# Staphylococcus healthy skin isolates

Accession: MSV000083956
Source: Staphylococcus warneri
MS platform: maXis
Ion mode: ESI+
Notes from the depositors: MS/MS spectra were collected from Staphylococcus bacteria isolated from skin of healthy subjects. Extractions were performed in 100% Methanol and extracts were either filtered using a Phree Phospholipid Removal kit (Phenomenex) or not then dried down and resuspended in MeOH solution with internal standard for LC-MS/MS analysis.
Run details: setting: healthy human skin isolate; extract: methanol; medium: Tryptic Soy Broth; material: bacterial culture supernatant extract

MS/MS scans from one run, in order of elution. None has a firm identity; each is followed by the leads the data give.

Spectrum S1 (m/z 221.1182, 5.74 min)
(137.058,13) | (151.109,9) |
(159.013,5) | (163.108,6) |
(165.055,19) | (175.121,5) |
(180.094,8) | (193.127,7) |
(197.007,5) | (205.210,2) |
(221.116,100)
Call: The ion is C13H17O3+. This scan alone may not settle the call.

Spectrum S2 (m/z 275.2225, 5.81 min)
(109.102,17) = C8H13+ | (123.117,17) = C9H15+ |
(183.134,16) | (183.176,94) = C12H23O+ |
(185.186,15) | (198.128,16) |
(201.189,19) | (234.041,19) |
(240.205,15) | (246.108,11) |
(257.211,100) = C15H29O3+ | (257.252,13) |
(258.216,30) | (259.120,10) |
(260.128,17)
Call: Likely the lipid MG 12:0 (C15H30O4, [M+H]+).

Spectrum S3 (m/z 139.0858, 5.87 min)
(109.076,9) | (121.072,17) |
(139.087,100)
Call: The ion is C7H11N2O+. This scan alone may not settle the call.

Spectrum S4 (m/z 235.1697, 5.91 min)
(179.075,4) | (179.105,20) = C11H15O2+ (*c1cc(C=O)cc(C(C)(C)C)c1O) |
(180.118,2) | (228.167,3) |
(235.167,100) = precursor
Call: Likely 3,5-Ditert-butyl-4-hydroxybenzaldehyde, CC(C)(C)c1cc(C=O)cc(C(C)(C)C)c1O (C15H22O2, [M+H]+). This scan alone may not settle the call.
Structure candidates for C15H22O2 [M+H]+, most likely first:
3,5-Ditert-butyl-4-hydroxybenzaldehyde, CC(C)(C)c1cc(C=O)cc(C(C)(C)C)c1O (0.85)
3,5-Di-tert-butylsalicylaldehyde, CC(C)(C)c1cc(C=O)c(O)c(C(C)(C)C)c1 (0.04)
none of these (0.11)

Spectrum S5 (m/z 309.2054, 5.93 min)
(102.058,5) | (115.041,42) |
(116.045,6) | (123.110,3) |
(147.115,4) | (161.093,4) |
(165.048,10) | (175.083,3) |
(175.114,15) | (195.102,4) = C11H15O3+ |
(197.090,6) | (203.109,5) |
(204.102,5) | (221.117,62) = C13H17O3+ |
(222.113,10) | (249.187,5) = C16H25O2+ |
(250.189,9) | (253.143,29) = C14H21O4+ |
(254.148,5) | (261.132,6) |
(263.201,5) = C17H27O2+ | (276.165,4) |
(277.181,31) = C17H25O3+ | (278.156,4) |
(278.179,5) | (282.218,3) |
(307.224,3) | (309.206,100) = precursor
Call: Ion formula probably C18H29O4+.
Structure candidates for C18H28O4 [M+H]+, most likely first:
COC(=O)CCCC(C)(C)c1cc(O)c(C(C)(C)C)cc1O (0.15)
pentyl 5-(2,5-dihydroxyphenyl)-5-methylhexanoate, CCCCCOC(=O)CCCC(C)(C)c1cc(O)ccc1O (0.03)
none of these (0.82)

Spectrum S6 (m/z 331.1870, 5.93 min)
(181.050,7) = C9H9O4+ | (185.132,6) |
(215.122,4) | (271.087,4) |
(271.169,16) | (273.893,4) |
(289.151,7) | (289.178,4) = C16H26NaO3+ |
(297.242,3) | (300.698,3) |
(309.067,4) | (329.185,4) |
(331.185,100) = precursor
Call: Likely formula C18H28O4 ([M+Na]+, ion C18H28NaO4+). This ion alone may not settle the call.

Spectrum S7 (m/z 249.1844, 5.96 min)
(109.083,1) | (115.108,1) |
(135.120,1) | (137.059,1) = C8H9O2+ |
(192.917,1) | (193.083,1) |
(193.121,16) = C12H17O2+ | (194.117,2) |
(195.131,1) | (249.185,100) = precursor
Call: Likely formula C16H24O2 ([M+H]+, ion C16H25O2+). This scan alone may not settle the call.

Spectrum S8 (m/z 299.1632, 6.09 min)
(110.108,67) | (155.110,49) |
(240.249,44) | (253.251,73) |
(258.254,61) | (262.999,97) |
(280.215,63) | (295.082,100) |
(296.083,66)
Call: Ion formula probably C17H24NaO3+. This ion alone may not settle the call.

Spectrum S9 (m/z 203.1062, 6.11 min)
(115.062,3) | (121.073,3) |
(146.065,5) | (157.083,2) |
(161.096,100) = C11H13O+ | (162.100,11) |
(171.076,3) | (175.110,3) |
(186.113,2) | (203.106,15) = precursor
Call: [M+H]+ of C13H14O2; a weak lead is CC(=O)c1ccc2c(c1)C=CC(C)(C)O2 or something close to it. This scan alone may not settle the call.
Structure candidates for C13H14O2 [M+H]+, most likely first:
CC(=O)c1ccc2c(c1)C=CC(C)(C)O2 (0.40)
octadecanoyl-[ACP], C=C(C)C1Cc2cc(C(C)=O)ccc2O1 (0.08)
none of these (0.52)

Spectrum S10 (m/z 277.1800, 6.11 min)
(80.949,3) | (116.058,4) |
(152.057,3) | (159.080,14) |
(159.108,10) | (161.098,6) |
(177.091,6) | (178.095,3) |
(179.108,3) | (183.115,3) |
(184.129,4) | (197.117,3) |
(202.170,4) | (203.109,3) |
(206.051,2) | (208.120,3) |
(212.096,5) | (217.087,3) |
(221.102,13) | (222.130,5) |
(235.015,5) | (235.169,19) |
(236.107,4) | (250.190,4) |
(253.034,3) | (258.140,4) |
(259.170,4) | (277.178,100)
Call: Ion formula probably C17H25O3+.

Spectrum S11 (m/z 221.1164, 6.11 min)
(105.059,4) | (121.099,1) |
(161.051,1) | (161.096,100) = C11H13O+ |
(162.097,13) | (163.093,4) |
(165.060,2) | (166.127,3) |
(175.114,11) | (179.110,4) |
(203.078,6) | (203.104,16) = C13H15O2+ |
(204.111,6) | (221.118,7) = precursor
Call: Ion formula probably C13H17O3+. This scan alone may not settle the call.

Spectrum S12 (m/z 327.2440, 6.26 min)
(86.091,1) | (116.070,1) |
(121.076,1) = C7H9N2+ | (164.118,1) |
(185.178,1) | (211.143,1) |
(214.972,1) | (215.120,4) |
(225.134,1) | (227.125,1) |
(237.122,1) | (242.136,1) |
(253.147,3) | (254.127,1) |
(255.132,1) | (255.157,2) |
(258.088,1) | (264.888,1) |
(269.131,1) | (269.165,2) = C17H21N2O+ |
(271.179,11) = C17H23N2O+ | (272.193,1) |
(287.177,1) | (297.203,2) |
(302.193,1) | (309.207,1) |
(321.085,1) | (327.243,100) = precursor
Call: Likely formula C21H30N2O ([M+H]+, ion C21H31N2O+). This scan alone may not settle the call.

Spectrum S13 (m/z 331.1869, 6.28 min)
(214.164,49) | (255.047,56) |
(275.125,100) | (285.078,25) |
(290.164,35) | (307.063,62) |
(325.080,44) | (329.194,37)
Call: Ion formula probably C20H27O4+. This scan alone may not settle the call.

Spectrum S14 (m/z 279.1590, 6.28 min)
(111.080,16) = C7H11O+ | (149.025,100) = C8H5O3+ |
(149.885,5) | (150.007,13) |
(163.085,6) | (167.038,18) |
(175.147,21) = C13H19+ | (189.194,6) |
(205.057,8) | (205.086,43) = C12H13O3+ |
(219.080,16) | (221.119,11) = C13H17O3+ |
(221.149,8) | (223.210,8) |
(257.139,10) | (275.152,23) |
(277.144,19) | (277.224,21)
Call: [M+H]+ of C16H22O4; a weak lead is Dibutyl phthalate, CCCCOC(=O)c1ccccc1C(=O)OCCCC or something close to it. Likely class: Benzene and substituted derivatives.
Structure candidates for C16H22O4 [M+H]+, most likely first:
Dibutyl phthalate, CCCCOC(=O)c1ccccc1C(=O)OCCCC (0.29)
Diisobutyl phthalate, CC(C)COC(=O)c1ccccc1C(=O)OCC(C)C (0.04)
none of these (0.67)

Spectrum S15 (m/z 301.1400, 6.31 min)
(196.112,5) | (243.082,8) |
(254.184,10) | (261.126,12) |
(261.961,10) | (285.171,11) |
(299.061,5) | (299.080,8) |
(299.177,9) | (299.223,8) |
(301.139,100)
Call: Ion formula probably C16H22NaO4+. This scan alone may not settle the call.

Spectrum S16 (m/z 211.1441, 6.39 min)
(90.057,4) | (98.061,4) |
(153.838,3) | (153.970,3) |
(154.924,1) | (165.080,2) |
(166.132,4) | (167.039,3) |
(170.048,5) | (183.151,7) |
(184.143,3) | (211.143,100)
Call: The ion is C11H19N2O2+. This scan alone may not settle the call.

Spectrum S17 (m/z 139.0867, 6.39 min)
(98.982,11) | (121.075,19) = C7H9N2+ |
(139.085,100) = precursor
Call: Likely formula C7H10N2O ([M+H]+, ion C7H11N2O+). This scan alone may not settle the call.
Structure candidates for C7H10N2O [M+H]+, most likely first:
2-(4,5-dihydroimidazol-1-yl)but-3-enal, C=CC(C=O)N1C=NCC1 (0.13)
CCc1cncc(CO)n1 (in silico) (0.08)
3-(2-methyl-1H-imidazol-5-yl)prop-2-en-1-ol, Cc1ncc(C=CCO)[nH]1 (0.04)
none of these (0.75)

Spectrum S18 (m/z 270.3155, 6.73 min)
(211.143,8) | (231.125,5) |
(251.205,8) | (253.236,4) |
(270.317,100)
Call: Ion formula probably C18H40N+.

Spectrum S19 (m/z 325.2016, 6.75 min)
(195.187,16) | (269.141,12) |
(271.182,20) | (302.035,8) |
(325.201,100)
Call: Ion formula probably C16H30NaO5+. This ion alone may not settle the call.
